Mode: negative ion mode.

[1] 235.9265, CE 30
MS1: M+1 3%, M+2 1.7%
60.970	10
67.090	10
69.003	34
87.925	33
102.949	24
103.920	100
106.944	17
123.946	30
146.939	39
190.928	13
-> Reads as inorganic or metal-containing ion. (p = 0.80). Retention 10.1 min.

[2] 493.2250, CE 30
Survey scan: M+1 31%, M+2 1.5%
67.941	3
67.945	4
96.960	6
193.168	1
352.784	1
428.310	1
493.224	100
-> Best ion formula, uncertain: C24H38NaO7S-. This ion alone may not settle the call. Retention 10.9 min.

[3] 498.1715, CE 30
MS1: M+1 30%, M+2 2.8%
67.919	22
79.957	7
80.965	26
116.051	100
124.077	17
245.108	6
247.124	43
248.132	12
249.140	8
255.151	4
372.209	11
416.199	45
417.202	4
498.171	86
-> Ranked ion formulas (unconfirmed): C25H28N3O6S- 0.29. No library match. Retention 9.9 min.

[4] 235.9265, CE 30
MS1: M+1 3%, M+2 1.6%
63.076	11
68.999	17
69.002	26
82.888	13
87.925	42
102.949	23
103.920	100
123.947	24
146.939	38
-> Reads as inorganic or metal-containing ion. (p = 0.80). Retention 10.6 min.

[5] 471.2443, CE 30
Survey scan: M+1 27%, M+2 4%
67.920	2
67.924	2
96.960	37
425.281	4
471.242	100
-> [M-H]- of C24H40O7S; a weak lead is Ursodeoxycholic acid 3-sulfate, CC(CCC(=O)O)C1CCC2C3C(O)CC4CC(OS(=O)(=O)O)CCC4(C)C3CCC12C or something close to it. (p = 0.58). Retention 10.8 min.
Structure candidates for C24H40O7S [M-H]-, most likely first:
3-Ketopetromyzonol sulfate, CC(CCCOS(=O)(=O)O)C1CCC2C3C(O)CC4CC(=O)CCC4(C)C3CC(O)C12C (11%)
CC(CCC(=O)O)C1CCC2C3CCC4CC(OS(=O)(=O)O)CCC4(C)C3CC(O)C12C (9%)
Ursodeoxycholic acid 3-sulfate, CC(CCC(=O)O)C1CCC2C3C(O)CC4CC(OS(=O)(=O)O)CCC4(C)C3CCC12C (9%)
deoxycholic acid 12-sulfate, CC(CCC(=O)O)C1CCC2C3CCC4CC(O)CCC4(C)C3CC(OS(=O)(=O)O)C12C (7%)
something else (64%)
Peaks:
m/z 96.960 HO4S-
m/z 471.242 precursor

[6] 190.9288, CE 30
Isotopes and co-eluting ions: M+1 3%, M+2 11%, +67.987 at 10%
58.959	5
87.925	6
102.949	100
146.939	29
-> Reads as inorganic or metal-containing ion. (p = 0.80). Retention 10.6 min.

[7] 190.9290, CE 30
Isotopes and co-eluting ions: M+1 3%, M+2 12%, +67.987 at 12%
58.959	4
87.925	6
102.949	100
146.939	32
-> Reads as inorganic or metal-containing ion. (p = 0.80). Retention 9.8 min.

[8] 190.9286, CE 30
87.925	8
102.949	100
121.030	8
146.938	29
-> Reads as inorganic or metal-containing ion. (p = 0.80). Retention 11.1 min.

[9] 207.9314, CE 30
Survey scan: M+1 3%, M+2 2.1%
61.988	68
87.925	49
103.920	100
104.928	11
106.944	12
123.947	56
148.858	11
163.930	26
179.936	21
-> Reads as inorganic or metal-containing ion. (p = 0.80). Retention 10.9 min.

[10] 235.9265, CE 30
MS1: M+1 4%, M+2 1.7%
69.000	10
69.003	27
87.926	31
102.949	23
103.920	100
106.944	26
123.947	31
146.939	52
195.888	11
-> Reads as inorganic or metal-containing ion. (p = 0.80). Retention 10.3 min.

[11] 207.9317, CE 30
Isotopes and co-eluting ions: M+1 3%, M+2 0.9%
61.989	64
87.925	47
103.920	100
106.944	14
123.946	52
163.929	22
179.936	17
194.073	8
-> Reads as inorganic or metal-containing ion. (p = 0.80). Retention 9.8 min.

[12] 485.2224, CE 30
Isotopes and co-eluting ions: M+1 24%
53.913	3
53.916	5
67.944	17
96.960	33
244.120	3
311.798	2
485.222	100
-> Likely formula C24H38O8S ([M-H]-, ion C24H37O8S-). This scan alone may not settle the call. (p = 0.76). Retention 10.7 min.
Structure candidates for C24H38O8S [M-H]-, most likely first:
CC(CCC(=O)O)C1CCC2C3C(OS(=O)(=O)O)CC4CC(=O)CCC4(C)C3CC(O)C12C (16%)
CC(CCC(=O)O)C1CCC2C3C(O)CC4CC(OS(=O)(=O)O)CCC4(C)C3CC(=O)C12C (in silico) (3%)
something else (81%)
Peaks:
m/z 96.960 HO4S-
m/z 485.222 precursor

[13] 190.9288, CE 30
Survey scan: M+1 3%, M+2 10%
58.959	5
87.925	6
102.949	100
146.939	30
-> Reads as inorganic or metal-containing ion. (p = 0.80). Retention 10.1 min.

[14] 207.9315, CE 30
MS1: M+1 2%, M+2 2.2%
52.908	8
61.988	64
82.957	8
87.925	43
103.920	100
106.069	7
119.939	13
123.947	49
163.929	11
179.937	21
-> Reads as inorganic or metal-containing ion. (p = 0.80). Retention 10.1 min.

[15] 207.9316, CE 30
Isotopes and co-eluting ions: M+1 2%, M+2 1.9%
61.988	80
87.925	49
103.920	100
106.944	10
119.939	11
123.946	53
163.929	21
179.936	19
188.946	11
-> Reads as inorganic or metal-containing ion. (p = 0.80). Retention 10.6 min.

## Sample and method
MS platform: Thermo Scientific Q Exactive Plus
MassIVE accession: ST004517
